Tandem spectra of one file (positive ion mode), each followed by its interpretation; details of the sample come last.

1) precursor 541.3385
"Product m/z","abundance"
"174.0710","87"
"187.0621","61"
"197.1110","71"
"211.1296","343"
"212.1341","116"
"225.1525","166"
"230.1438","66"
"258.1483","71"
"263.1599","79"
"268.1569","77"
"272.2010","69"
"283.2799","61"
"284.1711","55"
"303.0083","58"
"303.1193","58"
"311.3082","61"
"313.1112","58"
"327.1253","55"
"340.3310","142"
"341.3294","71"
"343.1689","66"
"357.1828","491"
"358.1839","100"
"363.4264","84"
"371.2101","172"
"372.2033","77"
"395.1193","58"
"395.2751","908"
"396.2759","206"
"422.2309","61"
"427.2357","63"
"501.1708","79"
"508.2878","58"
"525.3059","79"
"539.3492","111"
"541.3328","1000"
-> Losses from the precursor: C6H10O4 to 395.2751. Ion C27H50NaO9+, likely [M+Na]+ of C27H50O9; structure open. This scan alone may not settle the call. Elutes at 5.6 min.
Ranked candidates for C27H50O9 [M+Na]+: CCCCCCCCC(CC(=O)OC(CCCCCCC)CC(=O)O)OC1OC(C)C(O)C(O)C1O, p=0.05 | CCCCCCCCC(CC(=O)O)OC(=O)CC(CCCCCCC)OC1OC(C)C(O)C(O)C1O (in silico), p=0.05 | not listed, p=0.90

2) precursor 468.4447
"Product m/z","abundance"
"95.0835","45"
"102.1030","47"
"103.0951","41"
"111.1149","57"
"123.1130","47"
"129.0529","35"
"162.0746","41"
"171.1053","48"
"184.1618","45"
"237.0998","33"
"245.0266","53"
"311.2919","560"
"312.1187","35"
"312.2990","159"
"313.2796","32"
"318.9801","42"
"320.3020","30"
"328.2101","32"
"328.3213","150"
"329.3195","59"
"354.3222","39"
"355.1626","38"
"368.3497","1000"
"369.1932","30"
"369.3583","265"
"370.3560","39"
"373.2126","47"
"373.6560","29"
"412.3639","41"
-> Tentatively CCCCCCCCCCCCCCCCCC(=O)OCCN1C(C)(C)CC(O)CC1(C)C or a related isomer (C29H57NO3, [M+H]+). Likely class: Fatty Acyls. Elutes at 5.7 min.
Ranked candidates for C29H57NO3 [M+H]+: CCCCCCCCCCCCCCCCCC(=O)OCCN1C(C)(C)CC(O)CC1(C)C, p=0.60 | not listed, p=0.40

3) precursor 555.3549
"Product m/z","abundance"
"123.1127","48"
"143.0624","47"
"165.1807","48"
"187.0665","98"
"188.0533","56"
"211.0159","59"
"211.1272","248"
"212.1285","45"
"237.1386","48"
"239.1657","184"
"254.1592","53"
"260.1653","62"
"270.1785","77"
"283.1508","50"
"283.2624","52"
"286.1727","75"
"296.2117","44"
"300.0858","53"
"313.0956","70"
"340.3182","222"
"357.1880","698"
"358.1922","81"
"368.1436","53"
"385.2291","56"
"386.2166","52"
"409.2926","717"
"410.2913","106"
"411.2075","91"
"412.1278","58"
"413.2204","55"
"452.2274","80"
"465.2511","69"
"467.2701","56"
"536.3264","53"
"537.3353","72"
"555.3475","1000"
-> Losses from the precursor: C6H10O4 to 409.2926. Tentatively CCCCCCCCCC(CC(=O)O)OC(=O)CC(CCCCCCC)OC1OC(C)C(O)C(O)C1O or a related isomer (C28H52O9, [M+Na]+). Likely class: Fatty Acyls. This scan alone may not settle the call. Elutes at 5.8 min.
Ranked candidates for C28H52O9 [M+Na]+: CCCCCCCCCC(CC(=O)O)OC(=O)CC(CCCCCCC)OC1OC(C)C(O)C(O)C1O, p=0.40 | CCCCCCCCCC(CC(=O)OC(CCCCCCC)CC(=O)O)OC1OC(C)C(O)C(O)C1O, p=0.10 | not listed, p=0.50

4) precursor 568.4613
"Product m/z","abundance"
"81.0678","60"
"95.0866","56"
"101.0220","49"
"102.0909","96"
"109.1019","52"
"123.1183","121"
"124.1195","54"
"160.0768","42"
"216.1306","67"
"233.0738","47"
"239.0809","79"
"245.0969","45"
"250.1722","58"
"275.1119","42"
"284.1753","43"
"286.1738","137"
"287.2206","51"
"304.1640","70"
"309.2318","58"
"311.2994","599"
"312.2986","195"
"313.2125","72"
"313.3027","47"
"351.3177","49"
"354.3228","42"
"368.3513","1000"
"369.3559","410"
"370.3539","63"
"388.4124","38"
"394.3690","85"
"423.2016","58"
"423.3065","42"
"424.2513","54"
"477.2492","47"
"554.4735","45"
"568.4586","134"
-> Assigned ions: 394.3690 C25H48NO2+, 368.3513 C23H46NO2+, 123.1183 C9H15+, 109.1019 C8H13+, 102.0909 C5H12NO+, 95.0866 C7H11+. Ion C33H62NO6+, likely [M+H]+ of C33H61NO6; structure open. Elutes at 6.0 min.
Ranked candidates for C33H61NO6 [M+H]+: CCCCCCCCCCCCCCCCCC(=O)OCCN1C(C)(C)CC(OC(=O)CCC(=O)O)CC1(C)C (in silico), p=0.22 | not listed, p=0.78

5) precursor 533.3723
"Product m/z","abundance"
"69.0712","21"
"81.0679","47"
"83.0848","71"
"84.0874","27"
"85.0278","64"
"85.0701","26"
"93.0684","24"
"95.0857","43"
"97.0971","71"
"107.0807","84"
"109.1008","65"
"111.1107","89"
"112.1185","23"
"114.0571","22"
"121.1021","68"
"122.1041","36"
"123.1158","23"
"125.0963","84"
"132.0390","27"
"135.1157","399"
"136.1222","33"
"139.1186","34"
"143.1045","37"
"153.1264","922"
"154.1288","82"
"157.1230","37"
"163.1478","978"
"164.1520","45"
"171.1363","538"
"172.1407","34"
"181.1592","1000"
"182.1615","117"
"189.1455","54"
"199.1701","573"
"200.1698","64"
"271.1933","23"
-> Peaks explained: 199.1701 C12H23O2+, 181.1592 C12H21O+, 163.1478 C12H19+, 153.1264 C10H17O+. Tentatively CCCCCCCCCC(CC(=O)OC(CCCCCCC)CC(=O)O)OC1OC(C)C(O)C(O)C1O or a related isomer (C28H52O9, [M+H]+). Likely class: Fatty Acyls. Elutes at 5.9 min.
Ranked candidates for C28H52O9 [M+H]+: CCCCCCCCCC(CC(=O)OC(CCCCCCC)CC(=O)O)OC1OC(C)C(O)C(O)C1O, p=0.26 | CCCCCCCCCC(CC(=O)O)OC(=O)CC(CCCCCCC)OC1OC(C)C(O)C(O)C1O, p=0.18 | not listed, p=0.56

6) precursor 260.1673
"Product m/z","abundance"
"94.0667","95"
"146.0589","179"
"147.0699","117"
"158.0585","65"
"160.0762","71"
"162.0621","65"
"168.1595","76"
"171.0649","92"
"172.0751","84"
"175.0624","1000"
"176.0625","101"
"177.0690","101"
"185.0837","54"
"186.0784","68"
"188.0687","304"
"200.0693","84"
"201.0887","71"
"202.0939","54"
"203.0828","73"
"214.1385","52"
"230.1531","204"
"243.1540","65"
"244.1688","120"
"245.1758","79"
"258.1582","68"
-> Main product ions: 230.1531 C15H20NO+, 188.0687 C11H10NO2+, 146.0589 C9H8NO+, 94.0667 C6H8N+. Ion formula probably C16H22NO2+. Likely class: Quinolines and derivatives. Elutes at 5.8 min.
Ranked candidates for C16H21NO2 [M+H]+: 2-heptyl-3-hydroxy-4(1H)-Quinolone, CCCCCCCc1nc2ccccc2c(O)c1O, p=0.32 | not listed, p=0.68

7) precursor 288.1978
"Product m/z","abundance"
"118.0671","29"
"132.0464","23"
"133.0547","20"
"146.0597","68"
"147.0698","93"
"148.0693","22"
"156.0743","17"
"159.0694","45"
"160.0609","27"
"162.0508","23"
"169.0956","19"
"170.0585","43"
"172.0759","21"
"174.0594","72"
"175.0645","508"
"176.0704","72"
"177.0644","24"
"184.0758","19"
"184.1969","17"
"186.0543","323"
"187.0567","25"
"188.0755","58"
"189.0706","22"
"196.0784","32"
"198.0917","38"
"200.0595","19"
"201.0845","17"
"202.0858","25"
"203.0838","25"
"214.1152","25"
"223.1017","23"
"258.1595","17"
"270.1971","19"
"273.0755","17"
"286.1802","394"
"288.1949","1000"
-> Fragments: 202.0858 C12H12NO2+, 172.0759 C11H10NO+, 146.0597 C9H8NO+. The ion is C18H26NO2+. Elutes at 6.2 min.

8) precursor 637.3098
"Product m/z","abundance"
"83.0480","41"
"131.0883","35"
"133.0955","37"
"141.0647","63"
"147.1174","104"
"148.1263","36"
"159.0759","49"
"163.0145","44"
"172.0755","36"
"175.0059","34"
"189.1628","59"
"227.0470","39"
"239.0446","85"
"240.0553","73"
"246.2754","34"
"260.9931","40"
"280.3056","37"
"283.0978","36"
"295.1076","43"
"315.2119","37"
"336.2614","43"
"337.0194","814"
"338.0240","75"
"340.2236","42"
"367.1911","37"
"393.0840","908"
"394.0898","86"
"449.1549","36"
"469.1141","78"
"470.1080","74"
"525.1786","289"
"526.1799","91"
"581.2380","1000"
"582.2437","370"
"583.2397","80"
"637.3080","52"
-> Ion formula probably C33H51O8P2+. Elutes at 6.3 min.
Ranked candidates for C33H50O8P2 [M+H]+: CC(C)(C)c1ccc(OP2(=O)OCC3(CO2)COP(=O)(Oc2ccc(C(C)(C)C)cc2C(C)(C)C)OC3)c(C(C)(C)C)c1, p=0.47 | not listed, p=0.53

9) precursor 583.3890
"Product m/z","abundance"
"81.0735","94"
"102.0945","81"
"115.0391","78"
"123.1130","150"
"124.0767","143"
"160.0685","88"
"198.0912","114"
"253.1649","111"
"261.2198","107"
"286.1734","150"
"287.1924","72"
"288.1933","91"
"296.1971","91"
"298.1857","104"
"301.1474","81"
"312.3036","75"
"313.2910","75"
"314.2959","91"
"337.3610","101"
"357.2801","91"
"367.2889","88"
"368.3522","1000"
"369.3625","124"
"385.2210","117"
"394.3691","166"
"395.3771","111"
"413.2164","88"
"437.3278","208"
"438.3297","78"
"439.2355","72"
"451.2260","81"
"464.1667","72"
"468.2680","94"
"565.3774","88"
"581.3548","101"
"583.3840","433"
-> Losses from the precursor: C6H10O4 to 437.3278. Ion formula probably C30H56NaO9+. This scan alone may not settle the call. Elutes at 6.3 min.

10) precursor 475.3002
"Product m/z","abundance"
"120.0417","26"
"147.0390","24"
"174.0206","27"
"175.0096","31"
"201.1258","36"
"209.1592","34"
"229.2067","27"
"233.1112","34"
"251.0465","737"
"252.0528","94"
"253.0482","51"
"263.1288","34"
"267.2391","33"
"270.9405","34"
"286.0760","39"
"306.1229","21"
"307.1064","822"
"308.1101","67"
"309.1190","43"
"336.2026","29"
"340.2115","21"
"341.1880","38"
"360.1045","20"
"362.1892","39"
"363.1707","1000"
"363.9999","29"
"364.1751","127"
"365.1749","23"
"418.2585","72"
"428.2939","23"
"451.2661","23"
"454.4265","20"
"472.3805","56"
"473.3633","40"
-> Ion C28H44O4P+, likely [M+H]+ of C28H43O4P; structure open. Likely class: Organic phosphoric acids and derivatives. Elutes at 6.4 min.
Ranked candidates for C28H43O4P [M+H]+: bis(2,4-ditert-butylphenyl) hydrogen phosphate, CC(C)(C)c1ccc(OP(=O)(O)Oc2ccc(C(C)(C)C)cc2C(C)(C)C)c(C(C)(C)C)c1, p=0.30 | bis(2,6-ditert-butylphenyl) hydrogen phosphate, CC(C)(C)c1cccc(C(C)(C)C)c1OP(=O)(O)Oc1c(C(C)(C)C)cccc1C(C)(C)C, p=0.07 | CC(C)(C)CC(C)(C)c1ccc(OP(=O)(O)Oc2ccc(C(C)(C)CC(C)(C)C)cc2)cc1, p=0.04 | bis(3,5-ditert-butylphenyl) hydrogen phosphate, CC(C)(C)c1cc(OP(=O)(O)Oc2cc(C(C)(C)C)cc(C(C)(C)C)c2)cc(C(C)(C)C)c1, p=0.03 | not listed, p=0.56

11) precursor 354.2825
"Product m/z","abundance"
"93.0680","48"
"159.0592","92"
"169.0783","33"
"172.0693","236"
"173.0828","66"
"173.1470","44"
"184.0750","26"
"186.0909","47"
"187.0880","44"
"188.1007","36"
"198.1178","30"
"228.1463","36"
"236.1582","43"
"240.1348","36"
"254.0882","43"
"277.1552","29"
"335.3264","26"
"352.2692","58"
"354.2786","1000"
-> Ion formula probably C24H36NO+. This scan alone may not settle the call. Elutes at 5.8 min.

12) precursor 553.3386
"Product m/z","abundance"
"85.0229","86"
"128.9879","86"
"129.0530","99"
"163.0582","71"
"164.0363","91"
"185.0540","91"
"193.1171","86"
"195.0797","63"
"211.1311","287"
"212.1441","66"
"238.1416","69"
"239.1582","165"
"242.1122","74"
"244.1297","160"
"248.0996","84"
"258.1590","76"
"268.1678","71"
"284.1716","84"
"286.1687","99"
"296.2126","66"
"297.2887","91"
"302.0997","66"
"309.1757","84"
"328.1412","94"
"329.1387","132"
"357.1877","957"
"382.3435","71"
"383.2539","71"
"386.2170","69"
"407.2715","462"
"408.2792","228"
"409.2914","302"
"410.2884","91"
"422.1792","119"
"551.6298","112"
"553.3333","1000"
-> Ion C28H50NaO9+, likely [M+Na]+ of C28H50O9; structure open. This scan alone may not settle the call. Elutes at 5.6 min.
Ranked candidates for C28H50O9 [M+Na]+: CCCCCCC=CCC(CC(=O)OC(CCCCCCC)CC(=O)O)OC1OC(C)C(O)C(O)C1O, p=0.18 | CCCCCCCC=CC(CC(=O)O)OC(=O)CC(CCCCCCC)OC1OC(C)C(O)C(O)C1O (in silico), p=0.06 | not listed, p=0.76

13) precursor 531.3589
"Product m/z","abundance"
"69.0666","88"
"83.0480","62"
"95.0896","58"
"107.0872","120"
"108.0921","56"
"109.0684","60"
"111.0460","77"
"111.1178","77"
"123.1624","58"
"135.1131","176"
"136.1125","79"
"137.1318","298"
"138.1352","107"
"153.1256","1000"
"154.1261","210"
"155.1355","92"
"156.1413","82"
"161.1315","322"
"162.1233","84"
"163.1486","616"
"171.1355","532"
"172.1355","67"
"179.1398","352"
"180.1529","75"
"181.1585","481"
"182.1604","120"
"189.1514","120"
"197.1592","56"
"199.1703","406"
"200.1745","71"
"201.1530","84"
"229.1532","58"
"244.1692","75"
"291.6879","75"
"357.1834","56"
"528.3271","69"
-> Ion formula probably C28H51O9+. This scan alone may not settle the call. Elutes at 5.7 min.
Ranked candidates for C28H50O9 [M+H]+: CCCCC=CCCCC(CC(=O)OC(CCCCCCC)CC(=O)O)OC1OC(C)C(O)C(O)C1O, p=0.22 | CCCCCCC=CCC(CC(=O)OC(CCCCCCC)CC(=O)O)OC1OC(C)C(O)C(O)C1O, p=0.20 | not listed, p=0.58

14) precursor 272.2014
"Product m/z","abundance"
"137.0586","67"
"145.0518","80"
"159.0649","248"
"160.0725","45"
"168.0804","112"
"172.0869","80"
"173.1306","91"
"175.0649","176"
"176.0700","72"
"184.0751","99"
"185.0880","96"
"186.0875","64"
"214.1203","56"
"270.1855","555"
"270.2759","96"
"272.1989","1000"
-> Ion C18H26NO+, likely [M+H]+ of C18H25NO; structure open. Elutes at 6.3 min.

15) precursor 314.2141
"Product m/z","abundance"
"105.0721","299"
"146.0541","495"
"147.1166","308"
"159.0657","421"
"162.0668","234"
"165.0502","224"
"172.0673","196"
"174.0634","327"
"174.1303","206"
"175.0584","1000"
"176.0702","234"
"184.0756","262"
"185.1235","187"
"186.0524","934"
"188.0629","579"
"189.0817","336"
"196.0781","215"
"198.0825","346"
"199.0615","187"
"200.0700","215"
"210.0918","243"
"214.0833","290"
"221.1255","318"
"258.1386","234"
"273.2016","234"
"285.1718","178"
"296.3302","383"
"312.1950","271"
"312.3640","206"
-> Ion formula probably C20H28NO2+. This scan alone may not settle the call. Some main peaks are unassigned, so the spectrum may be mixed. Elutes at 6.1 min.

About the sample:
Source: Pseudomonas aeruginosa
MS platform: microTOF LC
Study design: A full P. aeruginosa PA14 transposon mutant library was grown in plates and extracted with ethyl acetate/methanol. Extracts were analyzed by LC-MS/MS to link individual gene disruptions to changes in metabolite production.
Extract: ethyl acetate/methanol
Strain: PA14
Genotype: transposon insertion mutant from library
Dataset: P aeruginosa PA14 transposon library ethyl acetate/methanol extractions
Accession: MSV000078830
